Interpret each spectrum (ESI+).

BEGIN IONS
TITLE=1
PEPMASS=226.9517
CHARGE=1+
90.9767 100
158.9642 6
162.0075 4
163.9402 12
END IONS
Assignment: Likely inorganic or metal-containing ion. (p = 0.80). tR 0.1 min.

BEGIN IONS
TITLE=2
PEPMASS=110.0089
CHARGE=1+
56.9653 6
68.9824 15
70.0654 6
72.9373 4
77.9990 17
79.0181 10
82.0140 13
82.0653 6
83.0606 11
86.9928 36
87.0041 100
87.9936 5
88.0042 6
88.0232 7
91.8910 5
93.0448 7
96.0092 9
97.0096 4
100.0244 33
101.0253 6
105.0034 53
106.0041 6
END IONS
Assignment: Likely magnesium adduct ion: MgC3H4NO2+. (p = 0.94). tR 0.4 min.

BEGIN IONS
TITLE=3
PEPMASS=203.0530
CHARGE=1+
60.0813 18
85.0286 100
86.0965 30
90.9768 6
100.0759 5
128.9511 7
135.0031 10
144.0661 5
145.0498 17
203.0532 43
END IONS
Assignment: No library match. Formula: undetermined. tR 0.4 min.

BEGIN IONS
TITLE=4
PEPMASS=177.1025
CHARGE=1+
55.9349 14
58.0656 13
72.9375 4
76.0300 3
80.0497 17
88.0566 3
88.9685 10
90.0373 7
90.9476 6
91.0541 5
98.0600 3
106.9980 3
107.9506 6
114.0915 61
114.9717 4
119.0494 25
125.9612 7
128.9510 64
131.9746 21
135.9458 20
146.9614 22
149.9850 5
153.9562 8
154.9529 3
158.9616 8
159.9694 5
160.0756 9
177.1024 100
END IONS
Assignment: Best ion formula, uncertain: C10H13N2O+. tR 0.6 min.

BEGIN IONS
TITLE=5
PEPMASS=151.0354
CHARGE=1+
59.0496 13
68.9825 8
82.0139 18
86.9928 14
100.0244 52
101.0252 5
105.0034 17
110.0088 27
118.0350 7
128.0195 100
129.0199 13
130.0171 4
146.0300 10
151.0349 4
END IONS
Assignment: Likely magnesium adduct ion: MgC5H7N2O2+. (p = 0.79). tR 0.6 min.

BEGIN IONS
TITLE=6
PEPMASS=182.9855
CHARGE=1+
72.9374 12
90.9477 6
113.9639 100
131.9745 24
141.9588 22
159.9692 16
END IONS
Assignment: Likely inorganic or metal-containing ion. (p = 0.80). tR 0.6 min.

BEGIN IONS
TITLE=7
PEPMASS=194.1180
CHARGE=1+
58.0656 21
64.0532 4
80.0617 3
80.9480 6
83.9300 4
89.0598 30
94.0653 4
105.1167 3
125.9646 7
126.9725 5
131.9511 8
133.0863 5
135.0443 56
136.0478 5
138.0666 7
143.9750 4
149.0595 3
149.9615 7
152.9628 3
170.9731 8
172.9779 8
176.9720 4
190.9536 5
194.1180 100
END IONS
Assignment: Best ion formula, uncertain: C11H16NO2+. (p = 0.66). tR 0.7 min.
Structure candidates for C11H16NO2 [M]+, most likely first: (3-carboxyphenyl)methyl-trimethylazanium, C[N+](C)(C)Cc1cccc(C(=O)O)c1, p=40% | (4-carboxyphenyl)methyl-trimethylazanium, C[N+](C)(C)Cc1ccc(C(=O)O)cc1, p=5% | something else, p=55%
Peaks: 194.1180 = C11H16NO2+ (precursor) | 149.0595 = C9H9O2+ (loss of C2H7N) | 135.0443 = C8H7O2+ (loss of C3H9N) | 94.0653 = C6H8N+ | 58.0656 = C3H8N+

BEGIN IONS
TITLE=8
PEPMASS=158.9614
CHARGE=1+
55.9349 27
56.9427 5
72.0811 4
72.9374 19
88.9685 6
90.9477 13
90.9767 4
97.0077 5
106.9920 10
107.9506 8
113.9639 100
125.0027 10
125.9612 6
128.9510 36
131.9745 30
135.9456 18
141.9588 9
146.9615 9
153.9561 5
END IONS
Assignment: Likely inorganic or metal-containing ion. (p = 0.80). tR 0.7 min.

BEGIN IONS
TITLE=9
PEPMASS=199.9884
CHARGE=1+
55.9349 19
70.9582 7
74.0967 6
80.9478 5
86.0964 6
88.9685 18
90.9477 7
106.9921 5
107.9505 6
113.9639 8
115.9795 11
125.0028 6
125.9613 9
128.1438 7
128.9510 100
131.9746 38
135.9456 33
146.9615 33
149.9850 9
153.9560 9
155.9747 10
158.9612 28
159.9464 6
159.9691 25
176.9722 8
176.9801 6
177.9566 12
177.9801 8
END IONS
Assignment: Likely inorganic or metal-containing ion. (p = 0.80). tR 0.7 min.

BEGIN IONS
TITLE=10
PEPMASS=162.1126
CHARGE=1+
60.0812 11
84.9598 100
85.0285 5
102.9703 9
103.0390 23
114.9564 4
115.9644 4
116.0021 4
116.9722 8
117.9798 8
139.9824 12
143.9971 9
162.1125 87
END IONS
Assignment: Ion formula C7H16NO3+; adduct and structure open. tR 0.7 min.

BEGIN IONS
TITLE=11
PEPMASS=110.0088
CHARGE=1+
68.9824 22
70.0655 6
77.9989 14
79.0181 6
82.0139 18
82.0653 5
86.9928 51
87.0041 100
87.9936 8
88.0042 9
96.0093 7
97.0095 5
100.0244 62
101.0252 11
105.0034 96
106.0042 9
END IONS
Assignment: Likely magnesium adduct ion: MgC3H4NO2+. (p = 0.96). tR 0.7 min.

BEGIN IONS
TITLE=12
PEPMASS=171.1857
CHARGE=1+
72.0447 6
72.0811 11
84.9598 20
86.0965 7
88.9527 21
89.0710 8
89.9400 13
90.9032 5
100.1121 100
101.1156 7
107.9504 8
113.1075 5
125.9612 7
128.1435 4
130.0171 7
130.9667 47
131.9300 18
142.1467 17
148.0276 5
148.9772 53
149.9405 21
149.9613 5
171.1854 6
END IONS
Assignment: Best ion formula, uncertain: C10H23N2+. Some main peaks are unassigned, so the spectrum may be mixed. tR 0.8 min.

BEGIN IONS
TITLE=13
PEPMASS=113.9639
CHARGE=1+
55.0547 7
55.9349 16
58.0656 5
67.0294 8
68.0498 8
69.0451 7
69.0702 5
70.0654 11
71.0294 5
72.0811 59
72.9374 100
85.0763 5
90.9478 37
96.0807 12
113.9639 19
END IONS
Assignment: Likely iron adduct ion: FeC2H4NO+. This scan alone may not settle the call. (p = 0.95). tR 0.8 min.

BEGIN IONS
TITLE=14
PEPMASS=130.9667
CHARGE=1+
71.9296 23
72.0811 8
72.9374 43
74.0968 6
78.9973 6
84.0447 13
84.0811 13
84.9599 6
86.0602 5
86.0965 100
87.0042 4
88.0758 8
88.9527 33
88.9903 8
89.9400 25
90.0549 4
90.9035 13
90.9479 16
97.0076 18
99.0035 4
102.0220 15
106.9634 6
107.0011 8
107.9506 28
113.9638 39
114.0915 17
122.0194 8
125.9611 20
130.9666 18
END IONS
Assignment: Likely iron adduct ion: FeC2H5NO2+. (p = 0.97). tR 0.9 min.

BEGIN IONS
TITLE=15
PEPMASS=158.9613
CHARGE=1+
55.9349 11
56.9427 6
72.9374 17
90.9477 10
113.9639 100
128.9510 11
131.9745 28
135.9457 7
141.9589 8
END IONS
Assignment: Likely inorganic or metal-containing ion. (p = 0.80). tR 0.9 min.

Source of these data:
Organism: Homo sapiens
Acquired on: Q Exactive
Material: serum
Study: U19 T1000 Serum Untargeted Metabolomics
